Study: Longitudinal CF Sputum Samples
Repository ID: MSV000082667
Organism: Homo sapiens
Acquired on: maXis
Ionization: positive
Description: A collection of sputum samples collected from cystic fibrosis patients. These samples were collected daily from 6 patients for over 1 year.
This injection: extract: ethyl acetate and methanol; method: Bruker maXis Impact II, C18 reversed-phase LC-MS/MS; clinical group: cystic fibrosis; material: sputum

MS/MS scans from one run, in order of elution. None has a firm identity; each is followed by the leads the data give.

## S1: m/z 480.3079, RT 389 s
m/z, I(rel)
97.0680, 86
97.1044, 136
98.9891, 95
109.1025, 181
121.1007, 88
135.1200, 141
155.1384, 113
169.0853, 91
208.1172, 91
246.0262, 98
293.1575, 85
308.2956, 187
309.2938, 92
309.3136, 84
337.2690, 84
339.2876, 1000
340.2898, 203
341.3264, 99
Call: Composition C23H47NO7P+; not identified further.

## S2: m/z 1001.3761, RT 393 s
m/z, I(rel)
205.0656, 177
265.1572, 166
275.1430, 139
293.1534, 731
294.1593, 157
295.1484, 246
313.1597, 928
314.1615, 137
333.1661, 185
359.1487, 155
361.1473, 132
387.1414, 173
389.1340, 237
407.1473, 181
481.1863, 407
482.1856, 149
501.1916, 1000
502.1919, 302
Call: Ion formula probably C50H63F6O10S2+. Estimated probability 0.82.
Peak assignments: 205.0656 C15H9O+ | 293.1534 C18H20F3+ | 295.1484 C23H19+ | 313.1597 C23H21O+

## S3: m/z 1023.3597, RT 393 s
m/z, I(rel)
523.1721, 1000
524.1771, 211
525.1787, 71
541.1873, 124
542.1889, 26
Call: Ion formula probably C50H62F6NaO10S2+. This ion alone may not settle the call. Much of the strong signal is not assigned to this ion.

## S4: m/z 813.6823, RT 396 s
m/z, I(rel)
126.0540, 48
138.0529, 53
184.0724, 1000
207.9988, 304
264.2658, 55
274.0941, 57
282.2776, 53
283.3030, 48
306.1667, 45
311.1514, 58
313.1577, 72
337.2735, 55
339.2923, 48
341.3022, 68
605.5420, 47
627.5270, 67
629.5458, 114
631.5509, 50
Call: Ion formula probably C47H94N2O6P+.

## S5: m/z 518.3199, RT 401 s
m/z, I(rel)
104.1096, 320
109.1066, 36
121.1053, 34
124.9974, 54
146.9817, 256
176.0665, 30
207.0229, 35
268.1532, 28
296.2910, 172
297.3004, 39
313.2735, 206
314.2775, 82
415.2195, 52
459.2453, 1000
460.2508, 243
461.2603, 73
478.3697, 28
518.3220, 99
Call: Composition C24H50NNaO7P+; not identified further. A better scan would help confirm this.

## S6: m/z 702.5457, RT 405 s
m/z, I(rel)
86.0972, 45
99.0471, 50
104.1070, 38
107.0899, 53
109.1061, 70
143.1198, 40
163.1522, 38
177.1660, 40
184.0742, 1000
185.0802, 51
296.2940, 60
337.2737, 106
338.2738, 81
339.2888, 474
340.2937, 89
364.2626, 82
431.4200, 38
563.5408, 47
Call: Ion formula probably C39H77NO7P+. Class: Glycerophospholipids. Estimated probability 0.74.
Peak assignments: 86.0972 C5H12N+ | 177.1660 C13H21+ | 364.2626 C18H39NO4P+ | 563.5408 C37H71O3+

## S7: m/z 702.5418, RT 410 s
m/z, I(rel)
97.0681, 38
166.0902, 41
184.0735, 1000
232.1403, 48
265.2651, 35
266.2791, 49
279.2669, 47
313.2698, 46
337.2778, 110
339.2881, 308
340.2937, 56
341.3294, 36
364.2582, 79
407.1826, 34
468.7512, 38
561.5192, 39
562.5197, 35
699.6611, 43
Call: Composition C39H77NO7P+; not identified further. Class: Glycerophospholipids. A better scan would help confirm this. Estimated probability 0.97.
Peak assignments: 337.2778 C21H37O3+

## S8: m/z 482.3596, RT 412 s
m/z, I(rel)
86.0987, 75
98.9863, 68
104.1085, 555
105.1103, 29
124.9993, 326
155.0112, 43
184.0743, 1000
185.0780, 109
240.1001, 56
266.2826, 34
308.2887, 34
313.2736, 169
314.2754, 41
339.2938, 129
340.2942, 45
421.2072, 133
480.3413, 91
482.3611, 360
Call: Tentatively the lipid LPC O-16:0 (C24H52NO6P, [M+H]+). This ion alone may not settle the call. Estimated probability 0.52.
Peak assignments: 104.1085 C5H14NO+ | 155.0112 C3H8O5P+ | 240.1001 C8H19NO5P+ | 339.2938 C21H39O3+ | 482.3611 precursor

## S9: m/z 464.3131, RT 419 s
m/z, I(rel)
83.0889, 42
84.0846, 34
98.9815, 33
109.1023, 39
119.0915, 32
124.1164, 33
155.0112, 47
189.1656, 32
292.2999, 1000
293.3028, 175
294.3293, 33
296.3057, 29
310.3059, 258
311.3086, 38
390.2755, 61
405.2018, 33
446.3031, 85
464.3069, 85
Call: Composition C23H47NO6P+; not identified further. A better scan would help confirm this.

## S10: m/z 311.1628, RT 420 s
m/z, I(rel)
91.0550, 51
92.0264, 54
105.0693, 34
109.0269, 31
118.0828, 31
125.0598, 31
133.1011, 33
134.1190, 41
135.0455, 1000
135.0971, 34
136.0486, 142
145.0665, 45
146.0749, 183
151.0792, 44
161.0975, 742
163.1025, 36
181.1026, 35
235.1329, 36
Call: Tentatively Avobenzone, COc1ccc(C(=O)CC(=O)c2ccc(C(C)(C)C)cc2)cc1 (C20H22O3, [M+H]+). Class: Linear 1,3-diarylpropanoids. Estimated probability 0.65.
Ranked candidates for C20H22O3 [M+H]+: Avobenzone, COc1ccc(C(=O)CC(=O)c2ccc(C(C)(C)C)cc2)cc1, p=65% | none of these, p=35%
Peak assignments: 91.0550 C7H7+ | 135.0455 C8H7O2+ | 145.0665 C10H9O+ | 161.0975 C11H13O+

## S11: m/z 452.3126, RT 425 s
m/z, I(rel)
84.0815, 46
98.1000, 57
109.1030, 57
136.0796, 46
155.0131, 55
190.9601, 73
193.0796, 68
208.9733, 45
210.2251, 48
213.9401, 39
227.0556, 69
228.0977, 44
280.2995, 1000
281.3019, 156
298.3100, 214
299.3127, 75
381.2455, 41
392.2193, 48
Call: Ion formula probably C22H47NO6P+. A better scan would help confirm this.

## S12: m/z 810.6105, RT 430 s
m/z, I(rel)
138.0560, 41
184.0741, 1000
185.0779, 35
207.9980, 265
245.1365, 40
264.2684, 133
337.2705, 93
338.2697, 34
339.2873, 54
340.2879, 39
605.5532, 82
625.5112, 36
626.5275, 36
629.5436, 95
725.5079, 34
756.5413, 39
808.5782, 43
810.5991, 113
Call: Tentatively the lipid SM 40:6;O3 (C45H81N2O7P, [M+NH4]+). Estimated probability 0.56.
Peak assignments: 138.0560 C7H8NO2+

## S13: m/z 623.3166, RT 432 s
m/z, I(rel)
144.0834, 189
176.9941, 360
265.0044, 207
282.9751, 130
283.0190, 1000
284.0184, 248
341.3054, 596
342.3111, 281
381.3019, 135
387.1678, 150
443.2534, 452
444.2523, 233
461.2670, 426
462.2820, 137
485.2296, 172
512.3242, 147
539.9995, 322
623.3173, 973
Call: Ion formula probably C27H53NaO12P+.

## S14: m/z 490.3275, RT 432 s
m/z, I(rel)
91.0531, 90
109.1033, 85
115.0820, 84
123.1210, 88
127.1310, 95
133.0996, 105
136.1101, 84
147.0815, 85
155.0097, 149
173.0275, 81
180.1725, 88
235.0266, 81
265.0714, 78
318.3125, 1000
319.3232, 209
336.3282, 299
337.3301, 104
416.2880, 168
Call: Composition C25H49NO6P+; not identified further. A better scan would help confirm this.

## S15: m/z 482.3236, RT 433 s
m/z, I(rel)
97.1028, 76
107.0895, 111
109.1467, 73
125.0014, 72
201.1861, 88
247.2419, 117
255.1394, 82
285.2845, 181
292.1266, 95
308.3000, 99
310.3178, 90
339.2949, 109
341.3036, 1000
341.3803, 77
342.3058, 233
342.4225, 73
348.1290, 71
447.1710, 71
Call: Ion formula probably C23H49NO7P+. This ion alone may not settle the call.
